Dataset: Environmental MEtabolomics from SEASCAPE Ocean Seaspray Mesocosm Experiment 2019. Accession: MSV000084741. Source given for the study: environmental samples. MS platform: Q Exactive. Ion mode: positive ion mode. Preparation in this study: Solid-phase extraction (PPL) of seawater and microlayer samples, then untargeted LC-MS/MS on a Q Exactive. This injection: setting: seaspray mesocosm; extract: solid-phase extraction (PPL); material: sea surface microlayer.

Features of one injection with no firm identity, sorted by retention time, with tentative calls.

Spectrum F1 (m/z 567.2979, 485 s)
463.251 1
507.276 2 C22H44NaO11+
567.298 100 C24H48NaO13+ (precursor)
ID: Ion C24H48NaO13+, likely [M+Na]+ of C24H48O13; structure open. Likely class: Organooxygen compounds. This ion alone may not settle the call.

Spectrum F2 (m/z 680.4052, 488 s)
73.028 7 C3H5O2+
87.044 14 C4H7O2+
89.059 100 C4H9O2+
101.059 2
107.070 7 C4H11O3+
117.054 79 C5H9O3+
131.070 5 C6H11O3+
133.086 60 C6H13O3+
161.081 2
177.112 8 C8H17O4+
191.960 2
276.821 2
297.950 3
529.911 3
ID: [M+NH4]+ of C29H58O16; best candidate, uncertain: COC(=O)COCCOCCOCCOCCOCCOCCOCCOCCOCCOCCOCCOCCOCCO. Likely class: Carboxylic acids and derivatives.
Structure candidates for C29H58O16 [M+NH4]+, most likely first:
COC(=O)COCCOCCOCCOCCOCCOCCOCCOCCOCCOCCOCCOCCOCCO (0.68)
O=C(O)CCOCCOCCOCCOCCOCCOCCOCCOCCOCCOCCOCCOCCOCCO (0.03)
none of these (0.29)

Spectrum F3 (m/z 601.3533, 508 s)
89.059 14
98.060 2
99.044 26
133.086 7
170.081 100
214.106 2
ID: Ranked ion formulas (unconfirmed): C26H53N2O13+ 0.27. Small ions: 170.081 C8H12NO3+, 133.086 C6H13O3+, 99.044 C5H7O2+, 89.059 C4H9O2+.

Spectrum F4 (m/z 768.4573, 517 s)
63.942 3
71.049 4 C4H7O+
73.028 12 C3H5O2+
87.043 16 C4H7O2+
89.059 100 C4H9O2+
107.070 7 C4H11O3+
117.054 78 C5H9O3+
133.085 61 C6H13O3+
141.158 3
177.112 9 C8H17O4+
226.755 3
233.235 3
336.302 3
356.736 4
391.167 3
494.373 3
642.612 4
ID: [M+NH4]+ of C33H66O18; best candidate, uncertain: COC(=O)COCCOCCOCCOCCOCCOCCOCCOCCOCCOCCOCCOCCOCCOCCOCCO. Likely class: Carboxylic acids and derivatives.
Structure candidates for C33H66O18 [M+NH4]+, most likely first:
COC(=O)COCCOCCOCCOCCOCCOCCOCCOCCOCCOCCOCCOCCOCCOCCOCCO (0.50)
O=C(O)CCOCCOCCOCCOCCOCCOCCOCCOCCOCCOCCOCCOCCOCCOCCOCCO (0.09)
none of these (0.41)

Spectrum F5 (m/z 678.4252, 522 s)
87.044 100 C4H7O2+
89.059 38 C4H9O2+
131.034 4
131.070 4
133.086 21 C6H13O3+
481.262 3
ID: Ion C30H64NO15+, likely [M+NH4]+ of C30H60O15; structure open.
Structure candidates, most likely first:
C=COCCOCCOCCOCCOCCOCCOCCOCCOCCOCCOCCOCCOCCOCCO as [M+NH4]+ (0.17)
CCOCCOCCOCCOCCOCCOCCOCCOCCOCCOCCOCCOCCOCCOC(C)=O as [M+NH4]+ (in silico) (0.11)
NCCOCCOCCOCCOCCOCCOCCOCCOCCOCCOCCOCCOCCOCCOCCO as [M+H]+ (0.08)
CC(C)(C)OC(=O)COCCOCCOCCOCCOCCOCCOCCOCCOCCOCCOCCOCCO as [M+NH4]+ (0.03)
none of these (0.61)

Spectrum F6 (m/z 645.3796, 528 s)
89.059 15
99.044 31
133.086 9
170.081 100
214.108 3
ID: Ranked ion formulas (unconfirmed): C28H57N2O14+ 0.28. Small ions: 170.081 C8H12NO3+, 133.086 C6H13O3+, 99.044 C5H7O2+, 89.059 C4H9O2+.

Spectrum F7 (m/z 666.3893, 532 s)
53.939 2
73.028 11 C3H5O2+
73.064 5 C4H9O+
75.043 4
87.044 45 C4H7O2+
89.059 100 C4H9O2+
99.043 9 C5H7O2+
101.023 9 C4H5O3+
104.901 2
107.069 6
113.059 7 C6H9O2+
117.054 3
117.090 5 C6H13O2+
127.038 4
131.069 8 C6H11O3+
133.086 43 C6H13O3+
141.108 3
145.048 5
159.101 3
177.110 4
366.994 2
461.160 2
464.761 2
494.082 2
495.880 2
647.286 3
ID: Best ion formula, uncertain: C28H60NO16+. This ion alone may not settle the call.

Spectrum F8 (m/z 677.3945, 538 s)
87.044 100 C4H7O2+
89.059 26 C4H9O2+
107.070 2
131.070 2
133.086 10 C6H13O3+
ID: Best ion formula, uncertain: C30H61O16+.

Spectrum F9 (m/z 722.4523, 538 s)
87.044 100 C4H7O2+
89.059 36 C4H9O2+
89.938 2
99.044 3
101.131 2
107.070 4
125.168 3
131.070 4 C6H11O3+
133.086 18 C6H13O3+
136.835 3
212.252 2
255.842 2
273.320 2
410.018 3
484.136 2
560.652 3
598.925 2
607.668 2
611.231 2
689.449 2
708.613 2
712.274 2
716.657 2
ID: Ion C32H68NO16+, likely [M+NH4]+ of C32H64O16; structure open.

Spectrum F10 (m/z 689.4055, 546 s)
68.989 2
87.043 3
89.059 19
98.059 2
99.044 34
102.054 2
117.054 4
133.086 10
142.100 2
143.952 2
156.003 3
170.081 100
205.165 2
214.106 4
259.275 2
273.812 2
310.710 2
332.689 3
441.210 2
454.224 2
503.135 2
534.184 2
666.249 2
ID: Small ions: 170.081 C8H12NO3+, 133.086 C6H13O3+, 99.044 C5H7O2+, 89.059 C4H9O2+.

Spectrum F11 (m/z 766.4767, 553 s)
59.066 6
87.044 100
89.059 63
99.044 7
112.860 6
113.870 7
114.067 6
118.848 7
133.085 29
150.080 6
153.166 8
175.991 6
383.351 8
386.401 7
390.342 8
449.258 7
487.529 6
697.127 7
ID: Small ions: 133.085 C6H13O3+, 99.044 C5H7O2+, 89.059 C4H9O2+, 87.044 C4H7O2+.

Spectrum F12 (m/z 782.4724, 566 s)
87.044 100 C4H7O2+
89.059 27 C4H9O2+
107.070 2
131.070 3
133.086 16 C6H13O3+
ID: Best ion formula, uncertain: C34H72NO18+.
Structure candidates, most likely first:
CC(=O)OCCOCCOCCOCCOCCOCCOCCOCCOCCOCCOCCOCCOCCOCCOCCOCCO as [M+NH4]+ (0.46)
NOCCOCCOCCOCCOCCOCCOCCOCCOCCOCCOCCOCCOCCOCCOCCOCCOCCO as [M+H]+ (0.04)
none of these (0.50)

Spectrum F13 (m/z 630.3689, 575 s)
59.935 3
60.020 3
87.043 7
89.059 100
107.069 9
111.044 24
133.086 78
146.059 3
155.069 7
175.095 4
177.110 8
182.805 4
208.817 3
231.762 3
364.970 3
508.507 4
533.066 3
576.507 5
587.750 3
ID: Small ions: 133.086 C6H13O3+, 111.044 C6H7O2+, 89.059 C4H9O2+.

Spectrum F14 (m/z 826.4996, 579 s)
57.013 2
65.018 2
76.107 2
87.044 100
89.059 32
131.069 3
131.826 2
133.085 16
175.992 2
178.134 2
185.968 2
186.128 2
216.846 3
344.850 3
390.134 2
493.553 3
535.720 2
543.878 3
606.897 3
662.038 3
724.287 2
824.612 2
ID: Small ions: 133.085 C6H13O3+, 89.059 C4H9O2+, 87.044 C4H7O2+.

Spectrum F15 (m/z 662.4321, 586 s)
87.044 29 C4H7O2+
89.059 100 C4H9O2+
107.070 6 C4H11O3+
131.024 2
131.070 6 C6H11O3+
133.086 72 C6H13O3+
175.097 2
177.113 10 C8H17O4+
ID: Ion C30H64NO14+, likely [M+NH4]+ of C30H60O14; structure open.

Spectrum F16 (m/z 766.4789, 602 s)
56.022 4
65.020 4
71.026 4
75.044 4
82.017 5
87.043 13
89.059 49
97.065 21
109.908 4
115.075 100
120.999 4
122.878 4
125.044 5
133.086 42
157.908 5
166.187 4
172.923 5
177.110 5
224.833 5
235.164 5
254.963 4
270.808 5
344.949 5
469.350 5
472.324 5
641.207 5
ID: Small ions: 133.086 C6H13O3+, 115.075 C6H11O2+, 97.065 C6H9O+, 89.059 C4H9O2+.
